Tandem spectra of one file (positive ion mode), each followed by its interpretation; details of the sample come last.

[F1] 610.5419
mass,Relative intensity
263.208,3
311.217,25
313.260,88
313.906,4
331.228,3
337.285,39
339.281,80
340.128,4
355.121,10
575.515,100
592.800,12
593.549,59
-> Best ion formula, uncertain: C37H72NO5+. Much of the strong signal is not assigned to this ion. It comes off at 22.8 min.

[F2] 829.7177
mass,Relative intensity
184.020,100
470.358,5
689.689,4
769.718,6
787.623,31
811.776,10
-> Best ion formula, uncertain: C48H98N2O6P+. This scan alone may not settle the call. It comes off at 24.4 min.

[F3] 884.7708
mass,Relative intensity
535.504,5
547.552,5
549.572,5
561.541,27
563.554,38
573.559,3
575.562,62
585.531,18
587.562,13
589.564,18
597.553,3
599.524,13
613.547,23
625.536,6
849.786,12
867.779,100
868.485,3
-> Composition C56H102NO6+; not identified further. It comes off at 27.5 min.

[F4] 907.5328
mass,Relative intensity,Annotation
283.017,22,
625.568,10,
647.559,100,C39H76NaO5+
648.185,7,
665.678,3,
-> Likely the lipid PI 38:5 (C47H81O13P, [M+Na]+). Estimated probability 0.78. It comes off at 15.8 min.

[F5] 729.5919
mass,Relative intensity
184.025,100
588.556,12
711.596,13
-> Best ion formula, uncertain: C41H82N2O6P+. It comes off at 19.1 min.

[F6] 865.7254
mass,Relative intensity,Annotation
552.531,4,
575.642,5,
576.629,3,
583.425,3,
591.742,7,
682.745,3,
733.678,4,
805.774,7,
806.724,100,C50H96NO6+ (CHNO2 lost)
807.566,4,
847.778,6,
-> Best ion formula, uncertain: C51H97N2O8+. This ion alone may not settle the call. Estimated probability 0.85. It comes off at 25.3 min.

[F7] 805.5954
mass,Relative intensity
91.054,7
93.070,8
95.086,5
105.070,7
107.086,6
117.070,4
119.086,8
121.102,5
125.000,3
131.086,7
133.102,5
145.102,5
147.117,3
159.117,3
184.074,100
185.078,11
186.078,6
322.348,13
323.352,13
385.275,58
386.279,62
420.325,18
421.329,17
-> Best ion formula, uncertain: C47H83NO7P+. The selected precursor is its M+1 isotope peak. Estimated probability 0.62. It comes off at 23.1 min.

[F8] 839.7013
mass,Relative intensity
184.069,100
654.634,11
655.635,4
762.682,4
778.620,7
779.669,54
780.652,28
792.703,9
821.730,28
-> Best ion formula, uncertain: C49H96N2O6P+. It comes off at 23.7 min.

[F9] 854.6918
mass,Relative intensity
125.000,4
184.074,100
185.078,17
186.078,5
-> Likely the lipid PC O-42:4 (C50H94NO7P, [M+H]+). The selected precursor is its M+2 isotope peak. Estimated probability 0.76. It comes off at 24.3 min.

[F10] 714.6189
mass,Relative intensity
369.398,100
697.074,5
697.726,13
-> Best ion formula, uncertain: C47H81NNaO2+. This ion alone may not settle the call. Estimated probability 0.74. It comes off at 28.3 min.

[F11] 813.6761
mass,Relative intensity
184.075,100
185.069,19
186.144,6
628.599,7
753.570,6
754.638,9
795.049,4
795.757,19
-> Best ion formula, uncertain: C45H93N2NaO6P+. The selected precursor is its M+2 isotope peak. Estimated probability 0.60. It comes off at 22.6 min.

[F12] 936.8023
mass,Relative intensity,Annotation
313.332,4,
327.378,3,
563.638,4,
587.601,3,
589.615,38,
591.552,25,C42H71O+
599.507,5,C39H67O4+
601.533,9,
613.578,20,C38H77O5+
615.605,33,
617.600,5,
627.664,16,
637.538,8,
649.636,3,
651.622,7,
663.695,4,
901.873,9,
919.806,100,C60H105NO5+•
920.482,3,
-> Best ion formula, uncertain: C60H106NO6+. Likely class: Glycerolipids. Estimated probability 0.83. It comes off at 27.8 min.

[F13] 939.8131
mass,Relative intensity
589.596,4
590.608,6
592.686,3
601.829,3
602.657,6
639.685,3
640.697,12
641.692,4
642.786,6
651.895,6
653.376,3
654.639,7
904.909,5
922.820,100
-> Best ion formula, uncertain: C59H107N2O6+. This ion alone may not settle the call. Much of the strong signal is not assigned to this ion. It comes off at 27.9 min.

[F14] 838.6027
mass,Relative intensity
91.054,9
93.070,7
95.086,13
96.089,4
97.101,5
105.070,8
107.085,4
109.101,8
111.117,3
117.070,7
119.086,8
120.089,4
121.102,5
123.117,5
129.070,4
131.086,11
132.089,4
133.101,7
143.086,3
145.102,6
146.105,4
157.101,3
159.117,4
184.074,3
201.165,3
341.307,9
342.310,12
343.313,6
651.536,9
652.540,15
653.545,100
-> Low-mass fragments fit 145.102 C11H13+, 133.101 C10H13+, 131.086 C10H11+, 123.117 C9H15+, 119.086 C9H11+, 117.070 C9H9+, 109.101 C8H13+, 105.070 C8H9+, 95.086 C7H11+, 93.070 C7H9+, 91.054 C7H7+. No formula scored well. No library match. It comes off at 17.3 min.

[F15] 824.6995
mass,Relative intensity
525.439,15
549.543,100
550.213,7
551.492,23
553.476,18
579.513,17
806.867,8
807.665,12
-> Best ion formula, uncertain: C49H94NO8+. This scan alone may not settle the call. It comes off at 25.3 min.

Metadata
Source: Homo sapiens
Mass spectrometer: LTQ Orbitrap Velos
Dose: 5 uM
Time: 72 h
Strain: Huh7 cell line
Method: positive ion mode lipidomics, LC-MS/MS
Material: cultured cells (lipid extract)
Study: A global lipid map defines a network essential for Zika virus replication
